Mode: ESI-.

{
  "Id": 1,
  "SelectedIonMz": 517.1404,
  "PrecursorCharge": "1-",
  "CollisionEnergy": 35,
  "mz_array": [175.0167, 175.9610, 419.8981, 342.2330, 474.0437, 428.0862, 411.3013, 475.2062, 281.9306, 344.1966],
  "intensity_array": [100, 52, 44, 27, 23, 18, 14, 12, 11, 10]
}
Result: Best ion formula, uncertain: C18H29O17-. This scan alone may not settle the call. Much of the strong signal is not assigned to this ion. Retention time: 1101 s.

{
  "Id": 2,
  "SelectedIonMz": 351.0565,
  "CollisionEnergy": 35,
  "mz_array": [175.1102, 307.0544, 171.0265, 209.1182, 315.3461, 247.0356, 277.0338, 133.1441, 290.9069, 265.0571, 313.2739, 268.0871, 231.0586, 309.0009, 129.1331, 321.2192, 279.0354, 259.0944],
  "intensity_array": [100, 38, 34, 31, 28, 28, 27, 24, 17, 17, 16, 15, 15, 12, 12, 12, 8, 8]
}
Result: Best ion formula, uncertain: C12H15O12-. Another ion of the same compound would help confirm this. Much of the strong signal is not assigned to this ion. Retention time: 1102 s.

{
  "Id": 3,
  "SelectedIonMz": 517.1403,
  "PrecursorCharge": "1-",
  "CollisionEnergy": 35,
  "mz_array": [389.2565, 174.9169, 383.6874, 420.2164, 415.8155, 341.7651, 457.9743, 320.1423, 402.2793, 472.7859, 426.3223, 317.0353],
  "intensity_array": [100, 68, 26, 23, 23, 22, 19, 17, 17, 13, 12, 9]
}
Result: Best ion formula, uncertain: C18H29O17-. This scan alone may not settle the call. Much of the strong signal is not assigned to this ion. Retention time: 1104 s.

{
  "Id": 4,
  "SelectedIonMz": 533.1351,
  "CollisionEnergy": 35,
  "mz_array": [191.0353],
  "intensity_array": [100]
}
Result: Best ion formula, uncertain: C18H29O18-. This scan alone may not settle the call. Confidence 0.80. The spectrum may be mixed. Retention time: 1116 s.
Annotated peaks: 191.0353 C10H7O4-

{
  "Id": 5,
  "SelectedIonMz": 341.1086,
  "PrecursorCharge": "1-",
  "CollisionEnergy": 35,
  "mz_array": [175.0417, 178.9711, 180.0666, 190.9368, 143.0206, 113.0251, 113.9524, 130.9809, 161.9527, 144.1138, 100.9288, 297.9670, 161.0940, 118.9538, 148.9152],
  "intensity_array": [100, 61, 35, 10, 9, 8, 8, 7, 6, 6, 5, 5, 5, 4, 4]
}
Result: Unassigned. Retention time: 1116 s.

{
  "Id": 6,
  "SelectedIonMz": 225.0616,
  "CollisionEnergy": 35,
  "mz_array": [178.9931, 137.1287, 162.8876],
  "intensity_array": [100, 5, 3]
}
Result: Best ion formula, uncertain: C7H13O8-. This scan alone may not settle the call. Much of the strong signal is not assigned to this ion. Retention time: 1118 s.

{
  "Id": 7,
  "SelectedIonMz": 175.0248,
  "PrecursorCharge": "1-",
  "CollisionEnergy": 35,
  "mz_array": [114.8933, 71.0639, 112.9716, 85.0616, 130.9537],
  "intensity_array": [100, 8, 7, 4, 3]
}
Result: Best ion formula, uncertain: C6H7O6-. Much of the strong signal is not assigned to this ion. Retention time: 1121 s.

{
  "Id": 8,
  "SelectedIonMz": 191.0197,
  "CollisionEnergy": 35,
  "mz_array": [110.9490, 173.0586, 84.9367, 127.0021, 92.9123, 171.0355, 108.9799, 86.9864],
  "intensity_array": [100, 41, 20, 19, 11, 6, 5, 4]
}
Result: Best ion formula, uncertain: C6H7O7-. This scan alone may not settle the call. Much of the strong signal is not assigned to this ion. The spectrum may be mixed. Retention time: 1121 s.

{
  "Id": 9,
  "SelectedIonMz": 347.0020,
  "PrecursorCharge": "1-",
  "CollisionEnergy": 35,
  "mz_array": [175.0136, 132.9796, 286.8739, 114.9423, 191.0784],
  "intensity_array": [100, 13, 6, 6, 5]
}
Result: Likely inorganic or metal-containing ion. This scan alone may not settle the call. Confidence 0.78. Retention time: 1127 s.

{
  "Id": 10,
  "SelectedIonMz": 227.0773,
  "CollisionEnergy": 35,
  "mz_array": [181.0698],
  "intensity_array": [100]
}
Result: Best ion formula, uncertain: C7H15O8-. Another ion of the same compound would help confirm this. Retention time: 1136 s.

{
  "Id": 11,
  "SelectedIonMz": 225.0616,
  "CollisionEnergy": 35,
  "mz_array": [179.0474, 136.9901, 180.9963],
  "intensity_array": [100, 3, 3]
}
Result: Best ion formula, uncertain: C7H13O8-. This scan alone may not settle the call. Much of the strong signal is not assigned to this ion. Retention time: 1150 s.

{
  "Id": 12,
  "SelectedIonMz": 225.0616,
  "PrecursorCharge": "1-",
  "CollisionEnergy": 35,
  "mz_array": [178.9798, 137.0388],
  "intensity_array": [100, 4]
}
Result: Best ion formula, uncertain: C7H13O8-. This scan alone may not settle the call. Much of the strong signal is not assigned to this ion. Retention time: 1154 s.

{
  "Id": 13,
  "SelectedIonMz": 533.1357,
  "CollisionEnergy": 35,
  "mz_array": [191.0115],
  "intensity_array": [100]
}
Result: Tentative formulas, best first: C22H30ClN2O9S- (score 0.10, explains 76%). The spectrum may be mixed. Retention time: 1154 s.

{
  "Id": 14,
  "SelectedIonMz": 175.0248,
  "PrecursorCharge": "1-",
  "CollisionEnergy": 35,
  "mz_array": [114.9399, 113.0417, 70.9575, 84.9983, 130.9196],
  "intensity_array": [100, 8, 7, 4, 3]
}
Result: Best ion formula, uncertain: C6H7O6-. This scan alone may not settle the call. Much of the strong signal is not assigned to this ion. Retention time: 1156 s.

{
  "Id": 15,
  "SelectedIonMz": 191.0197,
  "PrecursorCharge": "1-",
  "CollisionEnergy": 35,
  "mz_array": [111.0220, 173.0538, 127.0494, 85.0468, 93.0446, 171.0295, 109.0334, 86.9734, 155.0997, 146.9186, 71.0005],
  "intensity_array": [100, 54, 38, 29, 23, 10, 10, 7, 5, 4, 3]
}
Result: Best ion formula, uncertain: C6H7O7-. This scan alone may not settle the call. Much of the strong signal is not assigned to this ion. The spectrum may be mixed. Retention time: 1157 s.

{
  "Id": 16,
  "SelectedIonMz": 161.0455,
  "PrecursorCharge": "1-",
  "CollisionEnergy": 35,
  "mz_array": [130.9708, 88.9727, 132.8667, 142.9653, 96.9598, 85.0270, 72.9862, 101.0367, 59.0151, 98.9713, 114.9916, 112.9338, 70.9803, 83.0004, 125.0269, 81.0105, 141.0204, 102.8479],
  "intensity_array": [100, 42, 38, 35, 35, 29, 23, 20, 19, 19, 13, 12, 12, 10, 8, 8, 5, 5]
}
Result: Best ion formula, uncertain: C6H9O5-. Much of the strong signal is not assigned to this ion. Retention time: 1160 s.

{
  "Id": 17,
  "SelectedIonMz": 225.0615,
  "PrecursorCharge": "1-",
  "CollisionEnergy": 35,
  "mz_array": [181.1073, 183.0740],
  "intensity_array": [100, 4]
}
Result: Best ion formula, uncertain: C7H13O8-. This scan alone may not settle the call. Much of the strong signal is not assigned to this ion. Retention time: 1167 s.

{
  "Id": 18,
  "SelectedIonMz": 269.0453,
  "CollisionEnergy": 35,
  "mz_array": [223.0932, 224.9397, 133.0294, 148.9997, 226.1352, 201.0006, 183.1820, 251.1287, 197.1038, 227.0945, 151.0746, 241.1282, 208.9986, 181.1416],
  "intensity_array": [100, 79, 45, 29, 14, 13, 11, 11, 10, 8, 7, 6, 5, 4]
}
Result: Best ion formula, uncertain: C15H9O5-. Much of the strong signal is not assigned to this ion. Retention time: 1173 s.

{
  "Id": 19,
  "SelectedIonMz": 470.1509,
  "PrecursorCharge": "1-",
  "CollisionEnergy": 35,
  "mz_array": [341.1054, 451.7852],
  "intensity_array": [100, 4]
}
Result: Tentative formulas, best first: C30H20N3O3- (score 0.32, explains 68%). Retention time: 1175 s.

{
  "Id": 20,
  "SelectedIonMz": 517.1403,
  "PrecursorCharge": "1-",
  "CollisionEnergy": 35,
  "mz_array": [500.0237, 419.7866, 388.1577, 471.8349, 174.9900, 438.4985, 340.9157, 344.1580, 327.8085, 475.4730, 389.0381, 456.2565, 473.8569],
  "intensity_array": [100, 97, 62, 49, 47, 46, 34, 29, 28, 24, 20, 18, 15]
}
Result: Best ion formula, uncertain: C18H29O17-. This scan alone may not settle the call. Much of the strong signal is not assigned to this ion. Retention time: 1176 s.

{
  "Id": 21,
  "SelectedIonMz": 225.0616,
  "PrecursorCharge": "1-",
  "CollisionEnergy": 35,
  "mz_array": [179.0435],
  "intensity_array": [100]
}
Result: Ion formula C7H13O8-; adduct and structure open. This scan alone may not settle the call. Much of the strong signal is not assigned to this ion. Retention time: 1185 s.

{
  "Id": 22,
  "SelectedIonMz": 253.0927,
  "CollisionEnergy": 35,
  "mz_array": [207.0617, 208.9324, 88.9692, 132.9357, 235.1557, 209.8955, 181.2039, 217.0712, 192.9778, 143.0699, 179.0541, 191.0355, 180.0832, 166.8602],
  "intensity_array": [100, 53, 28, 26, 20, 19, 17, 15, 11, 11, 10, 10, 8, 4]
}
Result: Ion formula C9H17O8-; adduct and structure open. This scan alone may not settle the call. Much of the strong signal is not assigned to this ion. Retention time: 1186 s.

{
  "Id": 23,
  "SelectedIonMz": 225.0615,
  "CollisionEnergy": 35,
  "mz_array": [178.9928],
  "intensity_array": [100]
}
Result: Best ion formula, uncertain: C7H13O8-. Much of the strong signal is not assigned to this ion. The spectrum may be mixed. Retention time: 1188 s.

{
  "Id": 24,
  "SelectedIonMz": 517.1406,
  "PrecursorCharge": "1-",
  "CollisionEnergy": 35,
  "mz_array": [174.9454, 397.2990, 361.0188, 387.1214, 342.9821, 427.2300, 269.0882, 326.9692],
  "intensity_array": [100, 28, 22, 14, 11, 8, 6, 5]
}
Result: Ion formula C18H29O17-; adduct and structure open. This scan alone may not settle the call. Much of the strong signal is not assigned to this ion. Retention time: 1189 s.

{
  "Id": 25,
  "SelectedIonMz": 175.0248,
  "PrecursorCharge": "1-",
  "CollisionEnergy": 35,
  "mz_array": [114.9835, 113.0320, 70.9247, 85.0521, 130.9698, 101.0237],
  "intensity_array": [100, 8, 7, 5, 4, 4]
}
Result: Best ion formula, uncertain: C6H7O6-. This scan alone may not settle the call. Much of the strong signal is not assigned to this ion. Retention time: 1191 s.

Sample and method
Listed for the study as a whole: Petroselinum crispum, blank sample
Instrument: LTQ-FT (Thermo Fisher Scientific)
Sample metadata: treatment: greenhouse grown, 34S labeled; cultivar: Paramount; tissue: shoot
Title: LC-MS analysis of parsley
